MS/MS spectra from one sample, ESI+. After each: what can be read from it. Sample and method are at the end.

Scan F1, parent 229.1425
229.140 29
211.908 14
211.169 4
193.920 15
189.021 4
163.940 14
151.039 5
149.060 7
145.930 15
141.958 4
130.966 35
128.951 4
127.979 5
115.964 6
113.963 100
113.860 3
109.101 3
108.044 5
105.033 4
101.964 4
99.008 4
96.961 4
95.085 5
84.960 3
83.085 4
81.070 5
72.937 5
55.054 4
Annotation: Reads as inorganic or metal-containing ion. This scan alone may not settle the call. Elutes at 325 s.

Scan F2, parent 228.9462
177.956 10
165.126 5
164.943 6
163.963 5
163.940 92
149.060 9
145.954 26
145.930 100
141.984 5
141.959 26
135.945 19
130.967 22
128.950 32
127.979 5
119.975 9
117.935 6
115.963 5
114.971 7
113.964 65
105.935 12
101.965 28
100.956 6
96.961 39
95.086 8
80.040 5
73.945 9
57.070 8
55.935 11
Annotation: Reads as inorganic or metal-containing ion. Elutes at 303 s.

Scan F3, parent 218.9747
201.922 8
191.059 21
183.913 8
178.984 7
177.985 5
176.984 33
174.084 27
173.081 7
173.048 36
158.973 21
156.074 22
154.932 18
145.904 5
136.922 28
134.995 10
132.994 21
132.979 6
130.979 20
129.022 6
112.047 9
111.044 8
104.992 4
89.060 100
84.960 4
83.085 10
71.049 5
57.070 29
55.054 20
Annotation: Not annotated. Elutes at 274 s.

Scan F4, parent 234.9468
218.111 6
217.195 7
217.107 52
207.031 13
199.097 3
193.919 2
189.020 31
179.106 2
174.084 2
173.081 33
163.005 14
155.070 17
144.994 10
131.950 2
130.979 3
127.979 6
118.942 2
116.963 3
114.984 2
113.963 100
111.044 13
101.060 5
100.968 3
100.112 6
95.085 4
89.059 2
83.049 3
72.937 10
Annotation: Probably not a sample metabolite as such: iron adduct ion, FeC4H7N2O4S+. Elutes at 282 s.

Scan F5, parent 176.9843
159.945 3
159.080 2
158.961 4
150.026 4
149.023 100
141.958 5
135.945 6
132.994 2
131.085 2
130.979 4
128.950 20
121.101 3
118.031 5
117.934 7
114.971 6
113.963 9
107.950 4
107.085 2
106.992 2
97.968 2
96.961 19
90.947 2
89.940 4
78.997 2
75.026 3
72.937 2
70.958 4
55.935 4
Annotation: Reads as inorganic or metal-containing ion. Elutes at 376 s.

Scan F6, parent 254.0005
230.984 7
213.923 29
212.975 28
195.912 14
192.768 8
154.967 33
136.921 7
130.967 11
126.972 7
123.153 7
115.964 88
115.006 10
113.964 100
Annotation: Candidate ion formulas, none certain: C9H10ClNNaO2S+ (score 0.09, explains 67%). Elutes at 276 s.

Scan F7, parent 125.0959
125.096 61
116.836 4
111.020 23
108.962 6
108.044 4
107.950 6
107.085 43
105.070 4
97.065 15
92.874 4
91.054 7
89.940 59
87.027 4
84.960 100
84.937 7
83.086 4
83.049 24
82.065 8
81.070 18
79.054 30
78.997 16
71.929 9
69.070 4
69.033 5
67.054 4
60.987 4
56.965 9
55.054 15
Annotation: Ion formula C8H13O+; adduct and structure open. Elutes at 363 s.

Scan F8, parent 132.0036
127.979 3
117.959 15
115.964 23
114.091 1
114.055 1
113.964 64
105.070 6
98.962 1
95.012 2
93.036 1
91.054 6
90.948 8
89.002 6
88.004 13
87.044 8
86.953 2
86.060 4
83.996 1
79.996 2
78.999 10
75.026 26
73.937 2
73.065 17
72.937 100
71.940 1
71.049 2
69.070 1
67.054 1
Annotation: No confident match or formula. Elutes at 308 s.

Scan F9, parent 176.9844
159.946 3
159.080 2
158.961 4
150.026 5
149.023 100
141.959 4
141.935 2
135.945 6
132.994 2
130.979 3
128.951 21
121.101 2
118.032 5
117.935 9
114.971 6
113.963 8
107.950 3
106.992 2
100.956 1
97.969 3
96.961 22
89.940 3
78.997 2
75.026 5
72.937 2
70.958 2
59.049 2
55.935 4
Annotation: Reads as inorganic or metal-containing ion. Elutes at 329 s.

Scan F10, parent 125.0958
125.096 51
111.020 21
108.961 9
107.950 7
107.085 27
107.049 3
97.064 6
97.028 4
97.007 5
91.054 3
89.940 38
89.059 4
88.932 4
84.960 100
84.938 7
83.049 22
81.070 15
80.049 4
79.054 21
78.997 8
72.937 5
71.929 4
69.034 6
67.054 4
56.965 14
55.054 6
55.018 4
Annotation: Ion formula C8H13O+; adduct and structure open. Elutes at 326 s.

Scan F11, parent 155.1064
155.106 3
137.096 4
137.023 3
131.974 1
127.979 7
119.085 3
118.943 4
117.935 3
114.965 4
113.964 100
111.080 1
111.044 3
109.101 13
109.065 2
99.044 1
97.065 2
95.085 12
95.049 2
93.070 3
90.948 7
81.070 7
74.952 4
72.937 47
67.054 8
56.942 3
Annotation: Ion C9H15O2+, likely [M+H]+ of C9H14O2; structure open. Some main peaks are unassigned, so the spectrum may be mixed. Elutes at 364 s.

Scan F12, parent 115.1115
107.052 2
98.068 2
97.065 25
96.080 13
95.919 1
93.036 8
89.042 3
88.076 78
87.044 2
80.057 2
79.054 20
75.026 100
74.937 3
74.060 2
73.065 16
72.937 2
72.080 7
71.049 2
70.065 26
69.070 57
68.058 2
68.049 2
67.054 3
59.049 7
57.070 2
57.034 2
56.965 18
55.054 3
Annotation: Losses from the precursor: C3H6 to 73.065, C2H6O to 69.070. Small ions: 72.080 C4H10N+, 70.065 C4H8N+, 69.070 C5H9+, 59.049 C3H7O+. Elutes at 322 s.

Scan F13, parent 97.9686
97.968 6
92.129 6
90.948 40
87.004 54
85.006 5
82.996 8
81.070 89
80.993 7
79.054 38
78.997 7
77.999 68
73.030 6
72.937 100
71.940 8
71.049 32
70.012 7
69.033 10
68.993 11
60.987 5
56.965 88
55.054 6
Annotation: No confident match or formula. Elutes at 329 s.

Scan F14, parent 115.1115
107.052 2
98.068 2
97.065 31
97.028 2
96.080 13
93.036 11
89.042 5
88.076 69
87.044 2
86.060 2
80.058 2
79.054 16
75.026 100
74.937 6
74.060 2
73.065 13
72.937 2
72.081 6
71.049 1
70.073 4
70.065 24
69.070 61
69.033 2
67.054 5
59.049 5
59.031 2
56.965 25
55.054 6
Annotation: Losses from the precursor: C3H6 to 73.065, C2H6O to 69.070. Small ions: 72.081 C4H10N+, 70.065 C4H8N+, 69.070 C5H9+, 59.049 C3H7O+, 55.054 C4H7+. Elutes at 361 s.

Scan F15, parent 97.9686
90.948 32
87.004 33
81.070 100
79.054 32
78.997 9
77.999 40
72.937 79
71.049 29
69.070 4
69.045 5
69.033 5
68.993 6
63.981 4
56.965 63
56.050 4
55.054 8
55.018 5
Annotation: Unassigned. Elutes at 287 s.

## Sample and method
Listed for the study as a whole: Aspergillaceae sp., Meruliaceae sp.
Instrument: Q Exactive Plus
Study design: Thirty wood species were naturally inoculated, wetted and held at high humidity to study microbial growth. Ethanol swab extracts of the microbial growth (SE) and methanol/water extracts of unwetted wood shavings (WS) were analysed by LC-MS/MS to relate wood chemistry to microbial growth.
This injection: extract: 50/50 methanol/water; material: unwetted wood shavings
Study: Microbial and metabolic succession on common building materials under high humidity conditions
